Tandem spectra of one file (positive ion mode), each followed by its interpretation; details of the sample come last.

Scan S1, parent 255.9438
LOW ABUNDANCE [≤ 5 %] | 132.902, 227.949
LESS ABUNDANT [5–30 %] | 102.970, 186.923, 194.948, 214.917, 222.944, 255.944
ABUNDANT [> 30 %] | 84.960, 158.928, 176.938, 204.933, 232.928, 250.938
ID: Likely inorganic or metal-containing ion. Confidence 0.80. tR 11.9 min.

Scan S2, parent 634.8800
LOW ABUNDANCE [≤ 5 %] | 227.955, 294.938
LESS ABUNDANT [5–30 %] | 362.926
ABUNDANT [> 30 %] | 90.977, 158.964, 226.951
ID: Likely inorganic or metal-containing ion. Confidence 0.80. tR 11.8 min.

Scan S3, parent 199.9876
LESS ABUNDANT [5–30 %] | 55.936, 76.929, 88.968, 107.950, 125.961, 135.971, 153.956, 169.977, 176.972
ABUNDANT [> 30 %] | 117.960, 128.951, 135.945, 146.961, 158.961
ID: Likely inorganic or metal-containing ion. Confidence 0.80. tR 11.9 min.

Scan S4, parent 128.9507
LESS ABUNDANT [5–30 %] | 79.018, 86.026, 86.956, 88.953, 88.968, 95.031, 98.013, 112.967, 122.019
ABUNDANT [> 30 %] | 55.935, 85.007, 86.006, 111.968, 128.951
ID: Likely inorganic or metal-containing ion. A better scan would help confirm this. Confidence 0.78. tR 12.0 min.

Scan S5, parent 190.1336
LESS ABUNDANT [5–30 %] | 107.060 [C6H7N2+], 108.904, 109.076 [C6H9N2+], 148.087 [C8H10N3+], 149.070, 149.082, 149.107 [C9H13N2+], 149.931, 150.102 [C8H12N3+], 151.110 [C8H13N3+•], 172.087, 173.081, 173.107 [C11H13N2+]
ABUNDANT [> 30 %] | 190.134 [C11H16N3+ (precursor)]
ID: Best ion formula, uncertain: C11H16N3+. Confidence 0.51. tR 11.8 min.

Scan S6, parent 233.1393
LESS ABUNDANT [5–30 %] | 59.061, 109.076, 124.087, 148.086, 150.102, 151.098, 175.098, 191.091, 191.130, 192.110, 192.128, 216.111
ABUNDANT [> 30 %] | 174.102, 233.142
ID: Mass differences fit C2H2O to 191.130. Candidate ion formulas, none certain: C12H17N4O+ 0.89. The first would be C12H16N4O as [M+H]+. Assuming C12H17N4O+: fragments: 191.130 C10H15N4+, 175.098 C9H11N4+, 174.102 C10H12N3+, 151.098 C7H11N4+, 150.102 C8H12N3+, 148.086 C8H10N3+, 124.087 C6H10N3+, 109.076 C6H9N2+, 59.061 C2H7N2+. tR 11.8 min.

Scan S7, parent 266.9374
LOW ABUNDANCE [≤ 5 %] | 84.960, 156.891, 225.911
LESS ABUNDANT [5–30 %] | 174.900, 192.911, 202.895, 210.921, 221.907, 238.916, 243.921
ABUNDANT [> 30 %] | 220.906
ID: Likely inorganic or metal-containing ion. Confidence 0.80. tR 11.9 min.

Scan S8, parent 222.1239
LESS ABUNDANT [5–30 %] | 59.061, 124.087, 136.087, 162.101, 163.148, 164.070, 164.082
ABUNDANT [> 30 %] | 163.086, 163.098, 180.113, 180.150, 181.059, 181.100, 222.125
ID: Mass differences fit C2H2O to 180.113. tR 11.8 min.

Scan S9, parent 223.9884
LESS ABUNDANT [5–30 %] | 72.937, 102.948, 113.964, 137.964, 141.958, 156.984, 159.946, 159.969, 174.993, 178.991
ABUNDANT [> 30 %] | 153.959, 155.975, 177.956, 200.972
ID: Likely inorganic or metal-containing ion. Confidence 0.80. tR 11.8 min.

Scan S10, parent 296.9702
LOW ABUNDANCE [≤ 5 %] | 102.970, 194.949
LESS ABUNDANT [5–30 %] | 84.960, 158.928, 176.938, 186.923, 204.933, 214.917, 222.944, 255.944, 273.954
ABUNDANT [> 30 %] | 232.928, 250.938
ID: Likely inorganic or metal-containing ion. Confidence 0.80. tR 11.9 min.

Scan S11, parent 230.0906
LESS ABUNDANT [5–30 %] | 58.065 [C3H8N+], 107.060 [C6H7N2+], 124.087 [C6H10N3+], 147.091 [C9H11N2+], 149.082, 189.100, 212.118, 213.115
ABUNDANT [> 30 %] | 148.087 [C8H10N3+], 149.071 [C8H9N2O+], 188.118, 189.114, 190.059 [C7H9N3NaO2+], 230.091 [C10H13N3NaO2+ (precursor)]
ID: Best ion formula, uncertain: C10H13N3NaO2+. Another ion of the same compound would help confirm this. Confidence 0.50. tR 11.7 min.

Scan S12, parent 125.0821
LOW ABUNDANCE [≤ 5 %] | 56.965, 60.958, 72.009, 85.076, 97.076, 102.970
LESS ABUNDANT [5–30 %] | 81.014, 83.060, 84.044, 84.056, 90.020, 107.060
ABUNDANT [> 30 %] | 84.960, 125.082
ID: Best ion formula, uncertain: C5H9N4+. tR 11.9 min.

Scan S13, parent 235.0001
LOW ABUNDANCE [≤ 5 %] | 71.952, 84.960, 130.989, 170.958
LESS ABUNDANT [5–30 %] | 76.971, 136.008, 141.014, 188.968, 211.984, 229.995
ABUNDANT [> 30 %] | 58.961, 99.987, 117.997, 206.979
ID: Likely inorganic or metal-containing ion. Confidence 0.80. tR 11.9 min.

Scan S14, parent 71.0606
ABUNDANT [> 30 %] | 54.034 [C3H4N+], 71.061 [C3H7N2+ (precursor)]
ID: Ion C3H7N2+, likely [M+H]+ of C3H6N2; structure open. Confidence 0.75. tR 11.8 min.
Candidates for C3H6N2 [M+H]+, with the chance of each: Aminopropionitrile, N#CCCN: 11%; other: 89%

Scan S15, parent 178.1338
LOW ABUNDANCE [≤ 5 %] | 135.092 [C8H11N2+]
LESS ABUNDANT [5–30 %] | 88.021, 96.081 [C6H10N+], 109.076 [C6H9N2+], 124.087 [C6H10N3+], 136.087 [C7H10N3+], 137.071, 137.082, 137.107 [C8H13N2+], 138.091, 150.103 [C8H12N3+], 161.071, 161.107 [C10H13N2+]
ABUNDANT [> 30 %] | 178.134 [C10H16N3+ (precursor)]
ID: Best ion formula, uncertain: C10H16N3+. Confidence 0.78. tR 11.7 min.

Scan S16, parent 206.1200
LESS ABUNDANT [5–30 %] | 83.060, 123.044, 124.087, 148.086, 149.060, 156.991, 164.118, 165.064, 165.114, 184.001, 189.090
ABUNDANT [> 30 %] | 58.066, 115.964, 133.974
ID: Not annotated. tR 11.7 min.

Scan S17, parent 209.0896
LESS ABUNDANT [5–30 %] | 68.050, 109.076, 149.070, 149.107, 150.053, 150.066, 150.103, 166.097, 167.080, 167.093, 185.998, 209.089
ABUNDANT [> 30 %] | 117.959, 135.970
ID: Composition C8H14N2NaO3+; not identified further. Another ion of the same compound would help confirm this. Much of the strong signal is not assigned to this ion. tR 11.8 min.

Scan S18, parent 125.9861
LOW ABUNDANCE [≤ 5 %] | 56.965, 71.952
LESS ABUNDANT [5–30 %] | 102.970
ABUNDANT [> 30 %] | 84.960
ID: Likely calcium adduct ion: CaC3H4NO2+. Confidence 0.65. tR 11.9 min.

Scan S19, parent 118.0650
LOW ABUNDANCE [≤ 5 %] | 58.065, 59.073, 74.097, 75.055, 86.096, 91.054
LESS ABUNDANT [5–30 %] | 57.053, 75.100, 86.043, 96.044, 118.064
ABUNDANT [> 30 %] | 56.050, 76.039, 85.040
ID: Best ion formula, uncertain: C8H8N+. tR 11.8 min.

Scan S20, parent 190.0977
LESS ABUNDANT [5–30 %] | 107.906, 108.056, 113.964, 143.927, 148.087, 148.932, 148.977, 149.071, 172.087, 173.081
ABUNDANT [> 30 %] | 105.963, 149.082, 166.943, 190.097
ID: Best ion formula, uncertain: C10H12N3O+. A better scan would help confirm this. tR 11.9 min.

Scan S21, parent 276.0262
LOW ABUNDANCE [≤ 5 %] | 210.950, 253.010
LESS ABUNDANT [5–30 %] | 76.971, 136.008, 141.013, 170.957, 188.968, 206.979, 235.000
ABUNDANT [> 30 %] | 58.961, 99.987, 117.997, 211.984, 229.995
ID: Likely inorganic or metal-containing ion. Confidence 0.80. tR 12.0 min.

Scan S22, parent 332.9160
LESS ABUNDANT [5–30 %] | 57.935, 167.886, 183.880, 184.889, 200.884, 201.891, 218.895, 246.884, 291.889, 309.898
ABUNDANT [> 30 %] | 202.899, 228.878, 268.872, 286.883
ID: Likely inorganic or metal-containing ion. Confidence 0.80. tR 11.9 min.

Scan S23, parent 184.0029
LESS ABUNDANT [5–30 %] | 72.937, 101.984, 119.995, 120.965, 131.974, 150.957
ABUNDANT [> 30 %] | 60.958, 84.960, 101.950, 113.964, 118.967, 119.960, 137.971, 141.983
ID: Likely inorganic or metal-containing ion. Confidence 0.80. tR 11.9 min.

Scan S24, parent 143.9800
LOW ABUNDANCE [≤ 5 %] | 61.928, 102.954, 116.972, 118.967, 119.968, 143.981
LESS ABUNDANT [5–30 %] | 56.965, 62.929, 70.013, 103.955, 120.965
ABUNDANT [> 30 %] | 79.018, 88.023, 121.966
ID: Likely inorganic or metal-containing ion. Confidence 0.80. tR 11.9 min.

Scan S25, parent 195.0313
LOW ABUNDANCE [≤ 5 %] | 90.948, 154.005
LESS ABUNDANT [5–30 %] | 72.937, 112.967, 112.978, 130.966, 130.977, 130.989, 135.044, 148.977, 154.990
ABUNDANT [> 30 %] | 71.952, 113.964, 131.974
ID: Likely inorganic or metal-containing ion. Confidence 0.80. tR 11.9 min.

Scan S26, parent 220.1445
LESS ABUNDANT [5–30 %] | 59.061 [C2H7N2+], 109.076 [C6H9N2+], 124.086 [C6H10N3+], 136.087 [C7H10N3+], 137.107 [C8H13N2+], 156.969, 161.106 [C10H13N2+], 162.102 [C9H12N3+], 177.114, 178.095, 178.108, 178.133 [C10H16N3+], 179.092
ABUNDANT [> 30 %] | 220.143 [C12H18N3O+ (precursor)]
ID: Best ion formula, uncertain: C12H18N3O+. Confidence 0.81. tR 11.8 min.

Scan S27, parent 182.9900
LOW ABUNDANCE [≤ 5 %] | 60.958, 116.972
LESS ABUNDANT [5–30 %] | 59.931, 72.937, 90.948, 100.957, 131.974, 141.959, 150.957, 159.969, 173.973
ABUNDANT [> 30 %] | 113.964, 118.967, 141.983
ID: Likely inorganic or metal-containing ion. Confidence 0.80. tR 11.9 min.

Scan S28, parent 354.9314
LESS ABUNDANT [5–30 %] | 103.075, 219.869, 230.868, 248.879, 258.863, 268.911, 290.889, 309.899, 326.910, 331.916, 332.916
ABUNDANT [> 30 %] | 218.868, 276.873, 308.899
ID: Likely inorganic or metal-containing ion. Confidence 0.80. tR 11.9 min.

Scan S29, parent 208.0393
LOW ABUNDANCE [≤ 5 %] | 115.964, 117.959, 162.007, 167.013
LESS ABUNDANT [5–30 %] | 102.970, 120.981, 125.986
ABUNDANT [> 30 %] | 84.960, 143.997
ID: Likely calcium adduct ion: CaC7H10N3O2+. Confidence 0.80. tR 11.9 min.

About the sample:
Source given for the study: food fermentation metagenome
Acquired on: Q Exactive
Preparation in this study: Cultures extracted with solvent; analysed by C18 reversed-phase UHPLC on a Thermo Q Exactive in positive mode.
Run details: method: C18 RP-UHPLC positive, Q Exactive
Project: cheese cultures - Jan 2018
Keywords: cheese, bacteria, fungi, untargeted
